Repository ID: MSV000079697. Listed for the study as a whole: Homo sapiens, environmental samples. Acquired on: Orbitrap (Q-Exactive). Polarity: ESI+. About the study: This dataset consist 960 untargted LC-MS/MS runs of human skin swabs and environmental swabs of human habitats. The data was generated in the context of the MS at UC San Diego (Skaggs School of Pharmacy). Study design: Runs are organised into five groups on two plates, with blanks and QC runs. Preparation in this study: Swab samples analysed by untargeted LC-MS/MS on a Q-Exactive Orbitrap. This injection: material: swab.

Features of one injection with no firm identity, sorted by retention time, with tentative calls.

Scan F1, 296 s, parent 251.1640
strong (>30%): 195.102 [C11H15O3+ (C4H8 lost)] 251.164 [precursor]
medium (5-30%): 81.071 139.041 196.105
weak (<5%): 95.050 95.087 105.035 105.071 107.087 109.103 133.066 135.082 151.114 175.150 177.093 196.063 224.094 233.157 233.195 235.115 235.173 244.118
Assignment: Ion formula C15H23O3+; adduct and structure open. This scan alone may not settle the call.

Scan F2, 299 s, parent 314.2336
strong (>30%): 149.060 [C9H9O2+ (C8H23NO2 lost)]
medium (5-30%): 105.034 [C7H5O+] 150.065
weak (<5%): 81.071 83.087 91.056 95.087 102.092 107.086 123.118 125.097 147.081 151.113 163.114 181.067 268.271 268.301 279.237
Assignment: Tentative composition C17H32NO4+. This scan alone may not settle the call.

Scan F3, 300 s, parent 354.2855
strong (>30%): 103.076 [C5H11O2+]
medium (5-30%): 87.045 213.145 308.900
weak (<5%): 81.072 85.108 87.041 89.061 97.102 98.985 101.097 104.080 107.072 109.103 119.071 121.102 133.103 175.135 223.100 230.143 231.145 243.801 255.127 276.879 287.163 309.905
Assignment: Likely formula C17H36O6 ([M+NH4]+, ion C17H40NO6+). This scan alone may not settle the call.
Structure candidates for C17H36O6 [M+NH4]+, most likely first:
- CCCCCCOCCOCCOCCOCCOCCOC, p=11%
- other, p=89%

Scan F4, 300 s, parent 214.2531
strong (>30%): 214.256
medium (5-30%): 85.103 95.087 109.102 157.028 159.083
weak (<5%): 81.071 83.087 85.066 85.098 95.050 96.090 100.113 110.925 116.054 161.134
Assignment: Low-mass fragments fit 100.113 C6H14N+.

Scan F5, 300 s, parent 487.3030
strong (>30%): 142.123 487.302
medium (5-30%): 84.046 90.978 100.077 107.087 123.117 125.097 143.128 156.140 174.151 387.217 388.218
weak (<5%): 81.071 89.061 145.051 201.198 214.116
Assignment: Low-mass fragments fit 156.140 C9H18NO+, 123.117 C9H15+, 100.077 C5H10NO+.

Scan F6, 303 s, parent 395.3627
strong (>30%): 133.065 [C9H9O+] 197.201 [C12H25N2+ (C12H22O2 lost)] 377.352 [C24H45N2O+ (H2O lost)] 395.363 [precursor]
medium (5-30%): 97.030 118.088 119.086 [C9H11+] 198.207 378.362 379.314
weak (<5%): 81.960 83.087 95.086 105.071 107.086 109.103 123.043 123.082 124.113 175.990 177.092 198.190 247.100 337.108 378.317
Assignment: Likely formula C24H46N2O2 ([M+H]+, ion C24H47N2O2+).
Structure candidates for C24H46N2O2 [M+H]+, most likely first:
- 1,14-diazacyclohexacosane-2,15-dione, O=C1CCCCCCCCCCCNC(=O)CCCCCCCCCCCN1, p=34%
- other, p=66%

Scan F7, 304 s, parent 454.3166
strong (>30%): 142.123 [C8H16NO+] 156.138 [C9H18NO+] 354.227 [C19H32NO5+ (C6H12O lost)] 454.316 [precursor]
medium (5-30%): 100.076 [C5H10NO+] 138.128 [C9H16N+] 140.068 143.126 157.144 195.138 [C12H19O2+] 281.174 [C16H25O4+ (C9H19NO2 lost)] 314.196 [C16H28NO5+ (C9H16O lost)] 355.230
weak (<5%): 81.071 82.066 93.071 95.087 109.103 121.102 123.118 139.076 149.134 151.149 170.156 174.151 196.144 282.182 413.274
Assignment: Likely formula C25H43NO6 ([M+H]+, ion C25H44NO6+).

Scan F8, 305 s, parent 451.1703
strong (>30%): 89.061 95.087 [C7H11+] 123.081 [C8H11O+] 402.319
Assignment: Tentative composition C24H28NaO7+. This ion alone may not settle the call.

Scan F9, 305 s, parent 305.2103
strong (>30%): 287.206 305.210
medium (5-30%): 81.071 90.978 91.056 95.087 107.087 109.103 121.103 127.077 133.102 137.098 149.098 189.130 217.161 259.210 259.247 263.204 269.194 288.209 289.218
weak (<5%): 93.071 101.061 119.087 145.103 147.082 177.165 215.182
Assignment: Ion formula C19H29O3+; adduct and structure open. This scan alone may not settle the call.

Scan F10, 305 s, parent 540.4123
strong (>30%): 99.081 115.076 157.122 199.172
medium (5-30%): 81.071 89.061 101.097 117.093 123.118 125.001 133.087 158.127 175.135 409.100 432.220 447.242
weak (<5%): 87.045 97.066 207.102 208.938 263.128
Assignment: Low-mass fragments fit 99.081 C6H11O+, 81.071 C6H9+.

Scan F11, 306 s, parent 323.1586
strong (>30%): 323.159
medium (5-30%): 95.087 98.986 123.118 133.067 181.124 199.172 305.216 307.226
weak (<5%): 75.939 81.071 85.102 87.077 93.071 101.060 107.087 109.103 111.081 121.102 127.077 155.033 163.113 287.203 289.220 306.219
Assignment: Low-mass fragments fit 121.102 C9H13+, 111.081 C7H11O+, 101.060 C5H9O2+, 85.102 C6H13+.

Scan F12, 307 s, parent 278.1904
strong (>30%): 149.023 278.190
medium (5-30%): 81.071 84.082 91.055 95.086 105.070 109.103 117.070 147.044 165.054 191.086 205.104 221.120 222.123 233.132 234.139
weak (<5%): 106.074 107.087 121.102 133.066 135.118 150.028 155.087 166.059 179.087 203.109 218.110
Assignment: Ion formula C20H24N+; adduct and structure open.

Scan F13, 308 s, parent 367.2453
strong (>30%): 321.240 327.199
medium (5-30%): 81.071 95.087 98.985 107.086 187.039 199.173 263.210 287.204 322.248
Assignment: Mass differences fit CH2O2 to 321.240. Low-mass fragments fit 107.086 C8H11+.

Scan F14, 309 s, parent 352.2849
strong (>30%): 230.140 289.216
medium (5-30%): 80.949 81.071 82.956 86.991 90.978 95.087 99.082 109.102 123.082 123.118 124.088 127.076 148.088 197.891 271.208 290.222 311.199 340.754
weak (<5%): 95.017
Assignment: Low-mass fragments fit 127.076 C7H11O2+, 109.102 C8H13+, 81.071 C6H9+.

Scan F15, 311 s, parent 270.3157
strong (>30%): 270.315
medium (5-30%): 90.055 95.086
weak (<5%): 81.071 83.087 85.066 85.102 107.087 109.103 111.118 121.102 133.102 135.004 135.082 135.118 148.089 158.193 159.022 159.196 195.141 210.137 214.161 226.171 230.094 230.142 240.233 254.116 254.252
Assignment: Ion formula C18H40N+; adduct and structure open. This scan alone may not settle the call.
